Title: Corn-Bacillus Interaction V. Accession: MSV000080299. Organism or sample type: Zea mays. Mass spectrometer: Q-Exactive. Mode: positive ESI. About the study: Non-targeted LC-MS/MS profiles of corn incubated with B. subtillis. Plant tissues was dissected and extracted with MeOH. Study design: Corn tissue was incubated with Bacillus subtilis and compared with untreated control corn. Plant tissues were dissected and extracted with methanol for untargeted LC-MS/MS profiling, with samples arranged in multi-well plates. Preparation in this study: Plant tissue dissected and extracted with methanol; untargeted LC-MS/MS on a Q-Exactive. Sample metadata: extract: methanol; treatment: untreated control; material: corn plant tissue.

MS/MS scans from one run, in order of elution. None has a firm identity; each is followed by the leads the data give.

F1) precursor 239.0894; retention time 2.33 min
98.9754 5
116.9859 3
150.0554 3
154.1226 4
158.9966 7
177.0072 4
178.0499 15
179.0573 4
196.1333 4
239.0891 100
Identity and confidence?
The ion is C10H16NaO5+. Another ion of the same compound would help confirm this.

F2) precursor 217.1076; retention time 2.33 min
83.0493 15 C5H7O+
98.9754 14
101.0598 17 C5H9O2+
111.0441 66 C6H7O2+
129.0546 26 C6H9O3+ (C4H8O2 lost)
155.0703 100 C8H11O3+ (C2H6O2 lost)
158.9967 12
173.0809 95 C8H13O4+ (C2H4O lost)
178.0499 37
217.1072 75 C10H17O5+ (precursor)
What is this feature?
[M+H]+ of C10H16O5; best candidate, uncertain: Lactone G (AA-DEG), O=C1CCCCC(=O)OCCOCCO1. Estimated probability 0.60.
Possible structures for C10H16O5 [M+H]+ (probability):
Lactone G (AA-DEG), O=C1CCCCC(=O)OCCOCCO1 (0.60)
something else (0.40)

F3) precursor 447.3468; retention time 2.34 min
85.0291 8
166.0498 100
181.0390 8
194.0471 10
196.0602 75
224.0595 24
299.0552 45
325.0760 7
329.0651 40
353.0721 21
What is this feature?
Best ion formula, uncertain: C28H47O4+. This scan alone may not settle the call. Some main peaks are unassigned, so the spectrum may be mixed.

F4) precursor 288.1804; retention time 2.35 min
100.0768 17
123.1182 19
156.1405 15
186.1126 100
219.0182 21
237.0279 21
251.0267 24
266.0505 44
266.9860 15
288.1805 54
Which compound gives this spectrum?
Best ion formula, uncertain: C14H26NO5+. This scan alone may not settle the call. Some main peaks are unassigned, so the spectrum may be mixed.

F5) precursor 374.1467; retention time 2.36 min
84.9606 20
85.0286 47 C4H5O2+
91.0542 40 C7H7+
105.0193 19 C3H5O4+
127.0405 24
166.0500 100 C8H8NO3+
177.1301 27
178.0522 23
194.0447 74 C9H8NO4+
312.0433 30
Annotation?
Best ion formula, uncertain: C16H24NO9+. Estimated probability 0.84.

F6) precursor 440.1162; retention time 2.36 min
95.0104 29 C3H4NaO2+
96.0182 31
97.0261 34 C3H6NaO2+
113.0209 37 C3H6NaO3+
141.0522 32 C5H10NaO3+
157.0473 37 C5H10NaO4+
169.0472 57 C6H10NaO4+
185.0421 40 C6H10NaO5+
246.0372 67 C10H9NNaO5+
409.0981 100 C16H20NNaO10+•
Best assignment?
C17H23NNaO11+; most likely C17H23NO11 as [M+Na]+. No structure assigned. Estimated probability 0.78.
Possible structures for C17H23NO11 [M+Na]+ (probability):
HDM2BOA-glucoside, COc1ccc2c(c1OC)OC(OC1OC(CO)C(O)C(O)C1O)C(=O)N2OC (0.44)
something else (0.56)

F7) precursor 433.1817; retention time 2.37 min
153.0545 6 C8H9O3+
166.0500 100 C8H8NO3+
167.0534 9
181.0369 13 C8H7NO4+•
194.0448 19 C9H8NO4+
195.0522 9
196.0604 81 C9H10NO4+
224.0555 17 C10H10NO5+
225.0633 6
226.0710 6 C10H12NO5+
What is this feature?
C18H29N2O10+; most likely C18H25NO10 as [M+NH4]+. No structure assigned. Estimated probability 0.81.

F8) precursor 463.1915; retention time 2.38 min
137.0475 6
153.0547 7 C8H9O3+
166.0517 3
168.0677 3
181.0370 13 C8H7NO4+•
196.0605 100 C9H10NO4+
197.0639 11
224.0554 25 C10H10NO5+
225.0630 15 C10H11NO5+•
256.0854 5
Annotation?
C19H31N2O11+; most likely C19H27NO11 as [M+NH4]+. No structure assigned. Estimated probability 0.75.

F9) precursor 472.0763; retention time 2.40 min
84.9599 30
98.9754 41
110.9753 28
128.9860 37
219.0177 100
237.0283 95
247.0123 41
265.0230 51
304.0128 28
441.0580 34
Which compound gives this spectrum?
Reads as metal adduct ion. Estimated probability 0.78.

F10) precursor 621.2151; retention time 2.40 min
140.0697 5
185.0447 7 C8H9O5+
201.0401 6 C8H9O6+
203.0555 6 C8H11O6+
232.0707 30 C11H13NaO4+•
233.0811 11 C13H13O4+
271.0598 50 C15H11O5+
287.0547 12 C15H11O6+
407.1392 6 C13H27O14+
621.2157 100 C28H38NaO14+ (precursor)
Annotation?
Tentatively COc1cc(C(O)C(COC2OC(CO)C(O)C(O)C2O)Oc2c(OC)cc(C=CCO)cc2OC)cc(OC)c1O or a related isomer (C28H38O14, [M+Na]+). Estimated probability 0.52.

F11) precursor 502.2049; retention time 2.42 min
85.0293 2
217.0490 2
232.0498 3
232.0706 56 C11H13NaO4+•
233.0768 17
262.1052 13 C12H17NNaO4+
263.1118 1
292.1145 16 C13H19NNaO5+
293.1224 2
502.2046 100 C24H33NNaO9+ (precursor)
What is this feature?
C24H33NNaO9+; most likely C24H33NO9 as [M+Na]+. No structure assigned. Estimated probability 0.78.
Possible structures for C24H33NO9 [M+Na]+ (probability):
COc1cc(C(NCCO)C(CO)Oc2c(OC)cc(C=CCO)cc2OC)cc(OC)c1O (in silico) (0.20)
something else (0.80)

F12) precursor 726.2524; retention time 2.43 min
76.0225 17 C2H6NS+
149.0598 38 C9H9O2+
162.0241 20 C8H6N2S+•
177.0546 33 C10H9O3+
179.0487 47
181.0888 34
209.0810 100 C11H13O4+
294.0756 24
308.0901 46 C10H18N3O6S+
340.0884 16
What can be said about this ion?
Best ion formula, uncertain: C32H44N3O14S+. Likely class: Carboxylic acids and derivatives. Estimated probability 0.84.
Possible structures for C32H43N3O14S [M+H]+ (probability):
COc1cc(C(SCC(NC(=O)CCC(N)C(=O)O)C(=O)NCC(=O)O)C(CO)Oc2c(OC)cc(C=CCO)cc2OC)cc(OC)c1O (in silico) (0.12)
something else (0.88)

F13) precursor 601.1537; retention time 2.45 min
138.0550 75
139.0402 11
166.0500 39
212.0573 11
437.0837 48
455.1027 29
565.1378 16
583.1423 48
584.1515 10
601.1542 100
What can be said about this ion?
Best ion formula, uncertain: C27H30NaO14+. This scan alone may not settle the call.

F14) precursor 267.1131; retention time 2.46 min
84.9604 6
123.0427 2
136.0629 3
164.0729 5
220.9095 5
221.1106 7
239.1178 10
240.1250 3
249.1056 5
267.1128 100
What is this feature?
C16H15N2O2+; most likely C16H14N2O2 as [M+H]+. No structure assigned.

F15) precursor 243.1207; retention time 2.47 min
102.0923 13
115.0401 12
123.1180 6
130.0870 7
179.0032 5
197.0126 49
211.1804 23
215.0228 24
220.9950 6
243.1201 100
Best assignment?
Not annotated.

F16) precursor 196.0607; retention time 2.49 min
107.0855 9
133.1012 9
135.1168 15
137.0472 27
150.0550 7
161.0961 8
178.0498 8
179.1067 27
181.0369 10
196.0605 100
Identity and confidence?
C9H10NO4+; most likely C9H9NO4 as [M+H]+. No structure assigned.

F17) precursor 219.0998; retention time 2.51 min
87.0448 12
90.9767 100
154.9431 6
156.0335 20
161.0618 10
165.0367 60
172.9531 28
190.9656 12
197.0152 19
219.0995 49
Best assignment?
The ion is C11H16NaO3+. Another ion of the same compound would help confirm this. Some main peaks are unassigned, so the spectrum may be mixed.

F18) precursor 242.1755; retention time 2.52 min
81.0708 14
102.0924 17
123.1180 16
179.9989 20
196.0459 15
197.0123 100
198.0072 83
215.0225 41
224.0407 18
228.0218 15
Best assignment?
Best ion formula, uncertain: C13H24NO3+. Some main peaks are unassigned, so the spectrum may be mixed.

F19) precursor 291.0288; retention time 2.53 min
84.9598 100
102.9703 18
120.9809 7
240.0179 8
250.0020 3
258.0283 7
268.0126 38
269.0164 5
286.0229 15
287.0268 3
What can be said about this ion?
Reads as calcium adduct ion (CaC11H11N2O5+). Estimated probability 0.65.

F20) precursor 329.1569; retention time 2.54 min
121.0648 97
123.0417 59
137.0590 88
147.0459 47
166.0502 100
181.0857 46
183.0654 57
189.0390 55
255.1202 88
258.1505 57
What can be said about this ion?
No confident match or formula.

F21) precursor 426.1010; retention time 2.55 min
85.0285 6 C4H5O2+
97.0290 4
127.0403 4
176.0319 100 C7H7NNaO3+
177.0355 8
185.0421 32 C6H10NaO5+
232.9320 4
338.0842 24 C13H17NNaO8+ (C3H4O3 lost)
339.0942 4 C12H19O11+ (C4H2NNa lost)
426.1008 69 C16H21NNaO11+ (precursor)
What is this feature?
C16H21NNaO11+; most likely C16H21NO11 as [M+Na]+. No structure assigned. Estimated probability 0.82.

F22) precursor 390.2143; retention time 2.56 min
147.0441 18 C9H7O2+
149.0235 100 C8H5O3+
166.0502 10 C8H8NO3+
167.0339 10 C8H7O4+
194.0447 9 C9H8NO4+
245.0266 39
345.0672 8
358.1872 12 C18H24N5O3+ (CH4O lost)
373.0612 28
390.2139 40 C19H28N5O4+ (precursor)
Best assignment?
Best ion formula, uncertain: C19H28N5O4+. Estimated probability 0.59.

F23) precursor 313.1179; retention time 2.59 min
93.0699 6 C7H9+
103.0542 4
121.0648 100 C8H9O+
122.0681 10
148.0757 5 C9H10NO+
166.0499 4 C8H8NO3+
193.0607 32 C9H9N2O3+
194.0642 4
285.1222 4
313.1176 34 C17H17N2O4+ (precursor)
What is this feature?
C17H17N2O4+; most likely C17H16N2O4 as [M+H]+. No structure assigned. This scan alone may not settle the call. Estimated probability 0.80.
Possible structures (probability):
O=C1COc2cc(C(=O)NC3CCCc4occc43)ccc2N1 as [M+H]+ (0.09)
Miraxanthin-III, O=C(O)C1=CC(=CC=NCCc2ccc(O)cc2)CC(C(=O)O)N1 as [M+H-H2O]+ (0.04)
O=C(C=Cc1ccc([N+](=O)[O-])cc1)NCCc1ccc(O)cc1 as [M+H]+ (0.03)
something else (0.84)

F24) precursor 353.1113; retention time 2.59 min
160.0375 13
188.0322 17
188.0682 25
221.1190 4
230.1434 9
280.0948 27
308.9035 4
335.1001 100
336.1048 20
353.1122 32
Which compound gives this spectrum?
Mass differences fit H2O to 335.1001. Ranked ion formulas (unconfirmed): C14H22KN2O6+ (score 0.10, explains 70%).

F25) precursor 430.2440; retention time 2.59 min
81.0701 6 C6H9+
84.0809 6 C5H10N+ tetrahydropyridinium (piperidine type)
99.0440 5 C5H7O2+
102.0914 6 C5H12NO+
115.0389 9 C5H7O3+
123.1168 25 C9H15+
159.0653 22 C7H11O4+
216.1232 100 C10H18NO4+
217.1265 13
430.2435 28 C21H36NO8+ (precursor)
What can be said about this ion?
[M+H]+ of C21H35NO8, probably COC(=O)CCC(=O)OCCN1C(C)(C)CC(OC(=O)CCC(=O)OC)CC1(C)C. Likely class: Carboxylic acids and derivatives. Estimated probability 0.78.
Possible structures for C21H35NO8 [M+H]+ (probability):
COC(=O)CCC(=O)OCCN1C(C)(C)CC(OC(=O)CCC(=O)OC)CC1(C)C (0.78)
something else (0.22)

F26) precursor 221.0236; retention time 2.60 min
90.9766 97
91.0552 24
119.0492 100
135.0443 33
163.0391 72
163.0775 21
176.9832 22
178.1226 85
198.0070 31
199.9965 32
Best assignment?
Unknown.

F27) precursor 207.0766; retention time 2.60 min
84.9598 36
102.9702 7
120.9809 3
125.9863 6
143.9968 16
149.0599 3
166.0500 100 C8H8NO3+ (C2H3N lost)
167.0535 11
Best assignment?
Best ion formula, uncertain: C10H11N2O3+. Another ion of the same compound would help confirm this. Estimated probability 0.87.

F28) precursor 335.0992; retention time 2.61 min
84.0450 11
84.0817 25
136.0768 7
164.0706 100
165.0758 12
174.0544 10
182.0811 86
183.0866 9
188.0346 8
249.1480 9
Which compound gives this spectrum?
Ranked ion formulas (unconfirmed): C14H15N4O6+ (score 0.59, explains 75%). Top candidate: [M+H]+ of C14H14N4O6. If C14H15N4O6+: assigned ions: 188.0346 C10H6NO3+, 182.0811 C9H12NO3+, 174.0544 C10H8NO2+, 164.0706 C9H10NO2+, 84.0817 C5H10N+, 84.0450 C4H6NO+.

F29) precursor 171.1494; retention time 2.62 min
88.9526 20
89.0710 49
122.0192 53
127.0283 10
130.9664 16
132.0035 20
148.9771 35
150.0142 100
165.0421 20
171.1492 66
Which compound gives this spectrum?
Best ion formula, uncertain: C9H19N2O+. The call may need more than this one scan. Some main peaks are unassigned, so the spectrum may be mixed.

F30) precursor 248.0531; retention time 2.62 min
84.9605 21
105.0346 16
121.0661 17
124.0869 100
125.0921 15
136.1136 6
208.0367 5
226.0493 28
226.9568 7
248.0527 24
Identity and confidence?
The ion is C10H11NNaO5+. Another ion of the same compound would help confirm this. Some main peaks are unassigned, so the spectrum may be mixed.

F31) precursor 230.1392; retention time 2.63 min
75.0444 100 C3H7O2+
76.0481 3
138.0914 31 C8H12NO+ (C3H8O3 lost)
139.0966 2
166.0864 16 C9H12NO2+ (C2H8O2 lost)
174.1297 2
198.1128 10 C10H16NO3+ (CH4O lost)
208.9570 3
230.1407 12 C11H20NO4+ (precursor)
Best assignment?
C11H20NO4+; most likely C11H19NO4 as [M+H]+. No structure assigned. Estimated probability 0.76.

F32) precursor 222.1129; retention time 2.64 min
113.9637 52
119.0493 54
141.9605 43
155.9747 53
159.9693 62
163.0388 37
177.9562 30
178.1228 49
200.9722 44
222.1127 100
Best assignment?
Best ion formula, uncertain: C12H16NO3+. Some main peaks are unassigned, so the spectrum may be mixed.

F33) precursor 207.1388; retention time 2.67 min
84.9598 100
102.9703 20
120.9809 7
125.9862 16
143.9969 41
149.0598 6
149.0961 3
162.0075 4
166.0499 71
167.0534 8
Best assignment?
The ion is C13H19O2+. This scan alone may not settle the call. Some main peaks are unassigned, so the spectrum may be mixed.

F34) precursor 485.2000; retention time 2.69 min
84.0815 3
90.9774 5
138.8841 2
140.0698 4
161.0226 3 C9H5O3+
163.0390 34 C9H7O3+
249.1129 2 C14H17O4+
485.1992 100 C21H34NaO11+ (precursor)
What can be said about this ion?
The ion is C21H34NaO11+. This scan alone may not settle the call. Estimated probability 0.93.
